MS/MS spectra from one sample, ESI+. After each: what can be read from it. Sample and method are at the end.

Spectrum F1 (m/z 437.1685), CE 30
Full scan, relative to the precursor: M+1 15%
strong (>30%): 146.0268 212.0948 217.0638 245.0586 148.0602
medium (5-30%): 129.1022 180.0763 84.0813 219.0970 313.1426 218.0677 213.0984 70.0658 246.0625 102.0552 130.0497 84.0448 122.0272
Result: By mass alone: 130.0497 C5H8NO3+, 129.1022 C6H13N2O+, 102.0552 C4H8NO2+, 84.0813 C5H10N+, 84.0448 C4H6NO+, 70.0658 C4H8N+. Retention time: 680 s.

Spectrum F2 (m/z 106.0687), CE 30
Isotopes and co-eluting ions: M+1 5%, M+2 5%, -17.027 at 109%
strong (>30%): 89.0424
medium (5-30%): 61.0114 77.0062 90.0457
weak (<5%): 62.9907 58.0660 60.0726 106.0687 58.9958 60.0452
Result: Mass differences fit NH3 to 89.0424, C2H7N to 61.0114. Candidate ion formulas, none certain: C4H12NS+, score 0.28. Retention time: 681 s.

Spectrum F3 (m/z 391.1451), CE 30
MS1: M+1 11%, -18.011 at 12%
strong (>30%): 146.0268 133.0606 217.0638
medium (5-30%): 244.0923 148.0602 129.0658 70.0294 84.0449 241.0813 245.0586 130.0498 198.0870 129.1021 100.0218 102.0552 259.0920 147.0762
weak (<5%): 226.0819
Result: Ion formula C14H23N4O9+; adduct and structure open. A better scan would help confirm this. Retention time: 681 s.

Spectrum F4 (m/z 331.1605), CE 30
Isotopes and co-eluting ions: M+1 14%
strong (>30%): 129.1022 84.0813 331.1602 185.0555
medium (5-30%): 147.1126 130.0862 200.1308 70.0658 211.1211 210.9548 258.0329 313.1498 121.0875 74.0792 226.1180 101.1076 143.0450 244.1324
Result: Fragment formulas: 129.1022 C6H13N2O+, 84.0813 C5H10N+. Likely formula C13H22N4O6 ([M+H]+, ion C13H23N4O6+). Retention time: 682 s.

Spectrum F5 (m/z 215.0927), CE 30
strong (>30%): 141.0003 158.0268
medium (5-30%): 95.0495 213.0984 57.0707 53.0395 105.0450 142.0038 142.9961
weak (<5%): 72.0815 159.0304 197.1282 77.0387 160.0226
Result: Mass differences fit C6H10O5 to 53.0395. By mass alone: 105.0450 C6H5N2+, 95.0495 C6H7O+. Retention time: 682 s.

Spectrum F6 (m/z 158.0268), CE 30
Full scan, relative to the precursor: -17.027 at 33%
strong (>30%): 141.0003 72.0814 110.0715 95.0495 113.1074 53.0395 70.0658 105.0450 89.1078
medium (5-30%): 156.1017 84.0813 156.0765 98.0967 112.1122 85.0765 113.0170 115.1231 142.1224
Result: Mass differences fit NH3 to 141.0003. Likely Benzenesulfonamide, NS(=O)(=O)c1ccccc1 or a close isomer (C6H7NO2S, [M+H]+). Some main peaks are unassigned, so the spectrum may be mixed. Retention time: 682 s.

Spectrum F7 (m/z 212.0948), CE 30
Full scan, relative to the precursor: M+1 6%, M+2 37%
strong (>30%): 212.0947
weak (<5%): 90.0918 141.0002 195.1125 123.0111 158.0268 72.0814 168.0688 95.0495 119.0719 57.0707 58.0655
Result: Peaks explained: 168.0688 C5H14NO3S+, 123.0111 C3H7O3S+, 95.0495 C6H7O+, 90.0918 C4H12NO+, 72.0814 C4H10N+, 57.0707 C4H9+. Tentative composition C7H18NO4S+. Class: Organic sulfonic acids and derivatives. Retention time: 683 s.
Structure candidates for C7H17NO4S [M+H]+, most likely first: C[N+](C)(CCO)CCCS(=O)(=O)[O-] (28%) | CCN(CCO)CCCS(=O)(=O)O (in silico) (3%) | not listed (69%)

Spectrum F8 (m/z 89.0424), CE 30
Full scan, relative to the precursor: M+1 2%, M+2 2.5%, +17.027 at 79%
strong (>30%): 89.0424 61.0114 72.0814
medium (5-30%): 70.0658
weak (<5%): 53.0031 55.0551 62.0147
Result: Mass differences fit C2H4 to 61.0114. Retention time: 683 s.

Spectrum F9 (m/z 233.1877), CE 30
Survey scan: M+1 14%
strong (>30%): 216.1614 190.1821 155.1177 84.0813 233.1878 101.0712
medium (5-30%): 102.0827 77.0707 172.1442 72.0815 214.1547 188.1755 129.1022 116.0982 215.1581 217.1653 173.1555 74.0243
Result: Mass differences fit NH3 to 216.1614, HNCO to 190.1821. Tentative composition C10H23N4O2+. The selected precursor is its M+2 isotope peak. Retention time: 683 s.

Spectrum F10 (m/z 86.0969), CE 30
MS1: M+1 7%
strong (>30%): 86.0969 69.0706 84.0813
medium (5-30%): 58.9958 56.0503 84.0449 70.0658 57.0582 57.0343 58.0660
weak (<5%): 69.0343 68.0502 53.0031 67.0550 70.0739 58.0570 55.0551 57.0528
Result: Mass differences fit NH3 to 69.0706, C2H4 to 58.0660. Peaks explained: 70.0658 C4H8N+, 69.0706 C5H9+, 58.0660 C3H8N+, 56.0503 C3H6N+, 55.0551 C4H7+. Likely formula C5H11N ([M+H]+, ion C5H12N+). Retention time: 683 s.

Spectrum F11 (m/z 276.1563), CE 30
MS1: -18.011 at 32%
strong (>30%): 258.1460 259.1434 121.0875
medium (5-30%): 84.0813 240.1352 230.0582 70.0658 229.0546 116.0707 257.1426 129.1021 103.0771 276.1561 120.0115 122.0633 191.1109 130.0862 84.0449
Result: Mass differences fit H2O to 258.1460, 2 H2O to 240.1352. Likely formula C11H21N3O5 ([M+H]+, ion C11H22N3O5+). Class: Carboxylic acids and derivatives. A better scan would help confirm this. Retention time: 684 s.
Structure candidates for C11H21N3O5 [M+H]+, most likely first: gamma-Glutamyllysine, NCCCCC(NC(=O)CCC(N)C(=O)O)C(=O)O (13%) | lysylglutamic acid, NCCCCC(N)C(=O)NC(CCC(=O)O)C(=O)O (7%) | not listed (80%)

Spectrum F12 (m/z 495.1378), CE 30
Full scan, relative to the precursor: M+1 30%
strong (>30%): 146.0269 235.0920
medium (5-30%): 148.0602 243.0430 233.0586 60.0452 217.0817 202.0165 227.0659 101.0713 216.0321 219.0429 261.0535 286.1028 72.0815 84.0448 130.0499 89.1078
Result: By mass alone: 130.0499 C5H8NO3+, 101.0713 C4H9N2O+, 89.1078 C4H13N2+, 84.0448 C4H6NO+, 72.0815 C4H10N+. Candidate ion formulas, none certain: C26H24FN2O5S+, score 0.14. Retention time: 685 s.

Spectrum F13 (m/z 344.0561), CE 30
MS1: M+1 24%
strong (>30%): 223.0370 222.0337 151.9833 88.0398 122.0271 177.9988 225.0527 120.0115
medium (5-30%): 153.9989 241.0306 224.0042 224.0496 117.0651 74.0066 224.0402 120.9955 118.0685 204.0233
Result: By mass alone: 88.0398 C3H6NO2+. Retention time: 685 s.

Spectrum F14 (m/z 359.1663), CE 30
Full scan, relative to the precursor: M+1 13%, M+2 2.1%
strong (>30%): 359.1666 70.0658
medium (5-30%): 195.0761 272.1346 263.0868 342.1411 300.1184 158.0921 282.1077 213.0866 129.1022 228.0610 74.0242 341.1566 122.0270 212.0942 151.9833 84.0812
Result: Mass differences fit NH3 to 342.1411, H2O to 341.1566. Likely formula C13H22N6O6 ([M+H]+, ion C13H23N6O6+). A better scan would help confirm this. Retention time: 686 s.
Structure candidates for C13H22N6O6 [M+H]+, most likely first: NC(N)=NCCCC1NC(=O)C(CC(=O)NC(CO)C(=O)O)NC1=O (in silico) (10%) | not listed (90%)

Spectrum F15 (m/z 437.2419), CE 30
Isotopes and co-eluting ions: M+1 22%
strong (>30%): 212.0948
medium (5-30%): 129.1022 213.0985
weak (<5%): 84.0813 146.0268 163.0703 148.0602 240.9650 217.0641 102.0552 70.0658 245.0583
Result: By mass alone: 129.1022 C6H13N2O+. Candidate ion formulas, none certain: C18H37N4O6S+, score 0.11. Retention time: 686 s.

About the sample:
Species: Mus musculus gut microbiota
MS platform: Thermo Q Exactive Orbitrap
Study design: Fecal microbiota from mice were cultured anaerobically with 13C-labelled inulin or 13C-cellulose to trace fiber-derived metabolites. The design pairs each mouse sample across the two fibers, and the culture medium was analysed by stable isotope-resolved metabolomics.
Treatment: 13C-inulin
Material: culture medium of fecal microbiota
Dose: 4 g/L
Method: HILIC positive mode
Time: 24 h
Title: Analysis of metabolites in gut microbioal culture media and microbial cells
